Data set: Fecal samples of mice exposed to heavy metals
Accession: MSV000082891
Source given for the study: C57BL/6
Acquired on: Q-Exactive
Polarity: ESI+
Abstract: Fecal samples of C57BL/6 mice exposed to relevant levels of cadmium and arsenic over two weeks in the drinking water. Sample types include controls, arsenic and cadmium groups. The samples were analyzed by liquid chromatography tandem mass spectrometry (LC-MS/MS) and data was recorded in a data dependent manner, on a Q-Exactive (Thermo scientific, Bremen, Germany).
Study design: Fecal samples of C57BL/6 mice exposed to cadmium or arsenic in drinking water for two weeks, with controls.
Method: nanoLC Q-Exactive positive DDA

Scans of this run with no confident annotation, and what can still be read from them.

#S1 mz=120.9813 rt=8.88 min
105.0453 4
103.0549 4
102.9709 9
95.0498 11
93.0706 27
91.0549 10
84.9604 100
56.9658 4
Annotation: Reads as inorganic or metal-containing ion.

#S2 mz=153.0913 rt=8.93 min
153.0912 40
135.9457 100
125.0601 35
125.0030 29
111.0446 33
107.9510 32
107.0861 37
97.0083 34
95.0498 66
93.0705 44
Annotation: Ion formula C9H13O2+; adduct and structure open.
Assigned peaks: 153.0912 C9H13O2+ precursor; 125.0601 C7H9O2+ (loss of C2H4); 111.0446 C6H7O2+ (loss of C3H6); 107.0861 C8H11+ (loss of CH2O2); 95.0498 C6H7O+ (loss of C3H6O); 93.0705 C7H9+ (loss of C2H4O2)

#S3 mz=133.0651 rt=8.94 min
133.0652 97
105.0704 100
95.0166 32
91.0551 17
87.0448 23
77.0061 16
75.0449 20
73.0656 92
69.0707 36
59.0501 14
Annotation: Ion formula C9H9O+; adduct and structure open.

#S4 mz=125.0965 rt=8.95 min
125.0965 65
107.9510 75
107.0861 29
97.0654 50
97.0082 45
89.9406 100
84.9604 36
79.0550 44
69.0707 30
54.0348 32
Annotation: Tentative composition C8H13O+.

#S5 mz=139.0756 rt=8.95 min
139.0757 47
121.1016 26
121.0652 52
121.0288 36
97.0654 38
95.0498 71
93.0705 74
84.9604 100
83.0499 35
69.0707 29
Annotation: Ion formula C8H11O2+; adduct and structure open.
Assigned peaks: 139.0757 C8H11O2+ precursor; 121.0652 C8H9O+ (loss of H2O); 97.0654 C6H9O+ (loss of C2H2O); 95.0498 C6H7O+ (loss of C2H4O); 93.0705 C7H9+ (loss of CH2O2); 83.0499 C5H7O+ (loss of C3H4O); 69.0707 C5H9+ (loss of C3H2O2)

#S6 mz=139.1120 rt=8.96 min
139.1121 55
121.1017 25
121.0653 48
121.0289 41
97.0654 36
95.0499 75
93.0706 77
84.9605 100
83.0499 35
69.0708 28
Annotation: Ion formula C9H15O+; adduct and structure open.
Assigned peaks: 139.1121 C9H15O+ precursor; 121.1017 C9H13+ (loss of H2O); 97.0654 C6H9O+ (loss of C3H6); 95.0499 C6H7O+ (loss of C3H8); 93.0706 C7H9+ (loss of C2H6O); 83.0499 C5H7O+ (loss of C4H8); 69.0708 C5H9+ (loss of C4H6O)

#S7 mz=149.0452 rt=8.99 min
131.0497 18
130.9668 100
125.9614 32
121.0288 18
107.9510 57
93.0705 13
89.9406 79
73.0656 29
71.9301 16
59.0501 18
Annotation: Fragments with one fitting formula: 73.0656 C4H9O+, 59.0501 C3H7O+. Formula: undetermined. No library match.

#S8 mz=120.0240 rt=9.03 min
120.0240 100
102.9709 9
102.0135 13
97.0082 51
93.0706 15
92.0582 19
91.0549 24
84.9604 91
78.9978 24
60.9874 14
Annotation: Precursor loses H2O to 102.0135. Formula: undetermined. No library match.

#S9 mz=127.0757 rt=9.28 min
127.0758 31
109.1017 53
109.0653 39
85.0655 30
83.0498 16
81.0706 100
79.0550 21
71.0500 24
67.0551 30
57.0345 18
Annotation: Likely formula C7H10O2 ([M+H]+, ion C7H11O2+).
Assigned peaks: 127.0758 C7H11O2+ precursor; 109.0653 C7H9O+ (loss of H2O); 85.0655 C5H9O+ (loss of C2H2O); 83.0498 C5H7O+ (loss of C2H4O); 81.0706 C6H9+ (loss of CH2O2); 79.0550 C6H7+ (loss of CH4O2); 71.0500 C4H7O+ (loss of C3H4O); 67.0551 C5H7+ (loss of C2H4O2); 57.0345 C3H5O+ (loss of C4H6O)

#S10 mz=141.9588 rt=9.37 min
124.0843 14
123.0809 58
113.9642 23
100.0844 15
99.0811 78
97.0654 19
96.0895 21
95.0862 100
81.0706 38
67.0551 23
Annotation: Likely iron adduct ion: FeC3H4NO2+. This scan alone may not settle the call.

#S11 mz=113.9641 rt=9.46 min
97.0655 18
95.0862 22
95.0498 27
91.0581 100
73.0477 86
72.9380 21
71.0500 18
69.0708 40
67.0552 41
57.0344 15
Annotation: Formula: undetermined. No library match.

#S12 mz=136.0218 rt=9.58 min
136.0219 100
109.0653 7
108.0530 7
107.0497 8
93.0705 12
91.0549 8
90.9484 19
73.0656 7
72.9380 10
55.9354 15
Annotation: Reads as inorganic or metal-containing ion.

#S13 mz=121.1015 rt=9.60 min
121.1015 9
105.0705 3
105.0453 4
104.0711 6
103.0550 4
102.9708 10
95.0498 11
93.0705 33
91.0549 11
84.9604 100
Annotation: Ion formula C9H13+; adduct and structure open. Another ion of the same compound would help confirm this. Much of the strong signal is not assigned to this ion.

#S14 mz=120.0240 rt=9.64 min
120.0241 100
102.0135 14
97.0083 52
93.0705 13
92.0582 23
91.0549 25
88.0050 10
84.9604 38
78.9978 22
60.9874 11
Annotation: Precursor loses H2O to 102.0135. Formula: undetermined. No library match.

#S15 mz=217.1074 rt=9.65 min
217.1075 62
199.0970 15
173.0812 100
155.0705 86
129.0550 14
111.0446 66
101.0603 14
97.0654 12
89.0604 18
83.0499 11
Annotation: [M+H]+ of C10H16O5; a weak lead is Lactone G (AA-DEG), O=C1CCCCC(=O)OCCOCCO1 or something close to it.
Possible structures for C10H16O5 [M+H]+ (probability): 30% Lactone G (AA-DEG), O=C1CCCCC(=O)OCCOCCO1; 70% something else
Assigned peaks: 217.1075 C10H17O5+ precursor; 199.0970 C10H15O4+ (loss of H2O); 173.0812 C8H13O4+ (loss of C2H4O); 155.0705 C8H11O3+ (loss of C2H6O2); 129.0550 C6H9O3+ (loss of C4H8O2); 111.0446 C6H7O2+ (loss of C4H10O3); 101.0603 C5H9O2+ (loss of C5H8O3); 97.0654 C6H9O+ (loss of C4H8O4); 89.0604 C4H9O2+ (loss of C6H8O3); 83.0499 C5H7O+ (loss of C5H10O4)

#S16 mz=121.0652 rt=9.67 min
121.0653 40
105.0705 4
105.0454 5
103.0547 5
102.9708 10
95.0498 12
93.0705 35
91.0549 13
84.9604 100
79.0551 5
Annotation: Ion formula C8H9O+; adduct and structure open. Much of the strong signal is not assigned to this ion.

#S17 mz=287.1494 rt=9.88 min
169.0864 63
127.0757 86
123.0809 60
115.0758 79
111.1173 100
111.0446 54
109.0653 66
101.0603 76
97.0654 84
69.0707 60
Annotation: Tentative composition C14H23O6+. This scan alone may not settle the call.
Assigned peaks: 169.0864 C9H13O3+ (loss of C5H10O3); 127.0757 C7H11O2+ (loss of C7H12O4); 115.0758 C6H11O2+ (loss of C8H12O4); 111.1173 C8H15+ (loss of C6H8O6); 111.0446 C6H7O2+ (loss of C8H16O4); 109.0653 C7H9O+ (loss of C7H14O5); 101.0603 C5H9O2+ (loss of C9H14O4); 97.0654 C6H9O+ (loss of C8H14O5); 69.0707 C5H9+

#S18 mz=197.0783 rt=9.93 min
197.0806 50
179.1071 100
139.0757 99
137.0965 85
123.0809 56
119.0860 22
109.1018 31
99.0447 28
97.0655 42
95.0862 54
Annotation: Likely formula C8H14O4 ([M+Na]+, ion C8H14NaO4+).
Assigned peaks: 197.0806 C8H14NaO4+ precursor; 139.0757 C8H11O2+ (loss of H3NaO2); 99.0447 C5H7O2+ (loss of C3H7NaO2); 97.0655 C6H9O+ (loss of C2H5NaO3); 95.0862 C7H11+ (loss of CH3NaO4)

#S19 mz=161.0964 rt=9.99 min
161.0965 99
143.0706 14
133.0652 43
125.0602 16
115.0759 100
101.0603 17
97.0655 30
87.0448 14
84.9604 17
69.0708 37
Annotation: Ion formula C11H13O+; adduct and structure open.

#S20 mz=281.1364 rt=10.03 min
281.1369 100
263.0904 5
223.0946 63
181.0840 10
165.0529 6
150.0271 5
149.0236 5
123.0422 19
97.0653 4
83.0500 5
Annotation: Likely formula C13H22O5 ([M+Na]+, ion C13H22NaO5+).
Assigned peaks: 281.1369 C13H22NaO5+ precursor; 223.0946 C10H16NaO4+ (loss of C3H6O); 181.0840 C8H14NaO3+ (loss of C5H8O2); 165.0529 C7H10NaO3+ (loss of C6H12O2); 123.0422 C5H8NaO2+ (loss of C8H14O3); 97.0653 C6H9O+ (loss of C7H13NaO4); 83.0500 C5H7O+ (loss of C8H15NaO4)

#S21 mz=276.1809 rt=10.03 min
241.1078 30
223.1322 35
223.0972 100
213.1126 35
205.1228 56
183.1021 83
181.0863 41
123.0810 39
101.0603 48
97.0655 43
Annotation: Tentative composition C13H26NO5+.
Assigned peaks: 213.1126 C11H17O4+ (loss of C2H9NO); 205.1228 C13H17O2+ (loss of H9NO3); 183.1021 C10H15O3+ (loss of C3H11NO2); 181.0863 C10H13O3+ (loss of C3H13NO2); 101.0603 C5H9O2+ (loss of C8H17NO3); 97.0655 C6H9O+ (loss of C7H17NO4)

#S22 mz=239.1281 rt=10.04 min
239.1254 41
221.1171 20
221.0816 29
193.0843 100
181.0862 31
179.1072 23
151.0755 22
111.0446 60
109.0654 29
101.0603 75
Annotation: Likely formula C13H18O4 ([M+H]+, ion C13H19O4+).
Assigned peaks: 181.0862 C10H13O3+ (loss of C3H6O); 179.1072 C11H15O2+ (loss of C2H4O2); 151.0755 C9H11O2+ (loss of C4H8O2); 111.0446 C6H7O2+ (loss of C7H12O2); 109.0654 C7H9O+ (loss of C6H10O3); 101.0603 C5H9O2+ (loss of C8H10O2)

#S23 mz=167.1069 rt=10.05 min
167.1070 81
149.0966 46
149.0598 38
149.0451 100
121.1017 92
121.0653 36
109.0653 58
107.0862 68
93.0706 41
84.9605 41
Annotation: Likely formula C10H14O2 ([M+H]+, ion C10H15O2+).
Assigned peaks: 167.1070 C10H15O2+ precursor; 149.0966 C10H13O+ (loss of H2O); 121.1017 C9H13+ (loss of CH2O2); 121.0653 C8H9O+ (loss of C2H6O); 109.0653 C7H9O+ (loss of C3H6O); 107.0862 C8H11+ (loss of C2H4O2); 93.0706 C7H9+ (loss of C3H6O2)

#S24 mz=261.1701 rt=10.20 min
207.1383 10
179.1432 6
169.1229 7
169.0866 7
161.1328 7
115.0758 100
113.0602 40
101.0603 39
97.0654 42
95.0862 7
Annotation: Likely formula C13H24O5 ([M+H]+, ion C13H25O5+).
Assigned peaks: 207.1383 C13H19O2+ (loss of 3 H2O); 169.1229 C10H17O2+ (loss of C3H8O3); 161.1328 C12H17+ (loss of CH8O5); 115.0758 C6H11O2+ (loss of C7H14O3); 113.0602 C6H9O2+ (loss of C7H16O3); 101.0603 C5H9O2+ (loss of C8H16O3); 97.0654 C6H9O+ (loss of C7H16O4); 95.0862 C7H11+ (loss of C6H14O5)

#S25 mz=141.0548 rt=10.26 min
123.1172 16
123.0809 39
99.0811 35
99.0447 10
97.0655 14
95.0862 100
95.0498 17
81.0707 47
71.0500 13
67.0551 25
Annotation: Ion formula C7H9O3+; adduct and structure open. Much of the strong signal is not assigned to this ion.

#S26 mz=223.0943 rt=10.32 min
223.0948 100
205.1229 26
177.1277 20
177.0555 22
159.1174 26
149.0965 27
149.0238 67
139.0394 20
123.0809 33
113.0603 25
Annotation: Tentative composition C10H16NaO4+.
Assigned peaks: 223.0948 C10H16NaO4+ precursor; 149.0965 C10H13O+ (loss of H3NaO3); 139.0394 C7H7O3+ (loss of C3H9NaO); 113.0603 C6H9O2+ (loss of C4H7NaO2)

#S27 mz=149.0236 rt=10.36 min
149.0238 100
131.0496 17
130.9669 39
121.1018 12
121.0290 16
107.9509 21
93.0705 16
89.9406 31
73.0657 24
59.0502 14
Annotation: Tentative composition C8H5O3+.

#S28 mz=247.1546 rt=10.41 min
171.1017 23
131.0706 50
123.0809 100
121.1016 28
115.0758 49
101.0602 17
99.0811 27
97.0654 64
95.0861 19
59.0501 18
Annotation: Likely formula C12H22O5 ([M+H]+, ion C12H23O5+).
Assigned peaks: 171.1017 C9H15O3+ (loss of C3H8O2); 131.0706 C6H11O3+ (loss of C6H12O2); 121.1016 C9H13+ (loss of C3H10O5); 115.0758 C6H11O2+ (loss of C6H12O3); 101.0602 C5H9O2+ (loss of C7H14O3); 99.0811 C6H11O+ (loss of C6H12O4); 97.0654 C6H9O+ (loss of C6H14O4); 95.0861 C7H11+ (loss of C5H12O5); 59.0501 C3H7O+ (loss of C9H16O4)

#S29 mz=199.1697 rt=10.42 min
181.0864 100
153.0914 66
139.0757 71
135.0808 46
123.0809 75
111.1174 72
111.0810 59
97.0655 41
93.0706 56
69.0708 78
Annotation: Ion formula C12H23O2+; adduct and structure open. Class: Lactones.
Assigned peaks: 111.1174 C8H15+ (loss of C4H8O2); 111.0810 C7H11O+ (loss of C5H12O); 97.0655 C6H9O+ (loss of C6H14O); 93.0706 C7H9+ (loss of C5H14O2); 69.0708 C5H9+ (loss of C7H14O2)

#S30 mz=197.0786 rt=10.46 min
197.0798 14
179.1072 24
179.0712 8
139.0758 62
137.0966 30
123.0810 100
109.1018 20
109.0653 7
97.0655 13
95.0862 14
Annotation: Likely formula C8H14O4 ([M+Na]+, ion C8H14NaO4+).
Assigned peaks: 197.0798 C8H14NaO4+ precursor; 139.0758 C8H11O2+ (loss of H3NaO2); 109.0653 C7H9O+ (loss of CH5NaO3); 97.0655 C6H9O+ (loss of C2H5NaO3); 95.0862 C7H11+ (loss of CH3NaO4)

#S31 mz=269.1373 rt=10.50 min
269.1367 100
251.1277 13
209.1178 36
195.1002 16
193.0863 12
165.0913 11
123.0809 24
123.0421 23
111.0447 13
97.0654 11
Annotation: Tentative composition C12H22NaO5+. Another ion of the same compound would help confirm this.
Assigned peaks: 269.1367 C12H22NaO5+ precursor; 251.1277 C12H20NaO4+ (loss of H2O); 209.1178 C12H17O3+ (loss of H5NaO2); 195.1002 C9H16NaO3+ (loss of C3H6O2); 165.0913 C10H13O2+ (loss of C2H9NaO3); 123.0421 C5H8NaO2+ (loss of C7H14O3); 111.0447 C6H7O2+ (loss of C6H15NaO3); 97.0654 C6H9O+ (loss of C6H13NaO4)

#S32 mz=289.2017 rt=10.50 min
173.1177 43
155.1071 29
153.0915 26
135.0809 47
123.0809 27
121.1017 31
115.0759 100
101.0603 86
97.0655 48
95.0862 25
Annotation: Tentative composition C15H29O5+.
Assigned peaks: 173.1177 C9H17O3+ (loss of C6H12O2); 155.1071 C9H15O2+ (loss of C6H14O3); 153.0915 C9H13O2+ (loss of C6H16O3); 135.0809 C9H11O+ (loss of C6H18O4); 121.1017 C9H13+ (loss of C6H16O5); 115.0759 C6H11O2+ (loss of C9H18O3); 101.0603 C5H9O2+ (loss of C10H20O3); 97.0655 C6H9O+ (loss of C9H20O4); 95.0862 C7H11+ (loss of C8H18O5)

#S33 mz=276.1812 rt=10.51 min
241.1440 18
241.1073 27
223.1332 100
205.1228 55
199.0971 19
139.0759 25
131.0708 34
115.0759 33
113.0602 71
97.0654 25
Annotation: Likely formula C13H22O5 ([M+NH4]+, ion C13H26NO5+).
Assigned peaks: 241.1440 C13H21O4+ (loss of H2O + NH3); 223.1332 C13H19O3+ (loss of 2 H2O + NH3); 205.1228 C13H17O2+ (loss of H9NO3); 199.0971 C10H15O4+ (loss of C3H11NO); 139.0759 C8H11O2+ (loss of C5H15NO3); 131.0708 C6H11O3+ (loss of C7H15NO2); 115.0759 C6H11O2+ (loss of C7H15NO3); 113.0602 C6H9O2+ (loss of C7H17NO3); 97.0654 C6H9O+ (loss of C7H17NO4)

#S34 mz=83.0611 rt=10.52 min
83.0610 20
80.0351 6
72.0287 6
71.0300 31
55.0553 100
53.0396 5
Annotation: Likely formula C4H6N2 ([M+H]+, ion C4H7N2+).
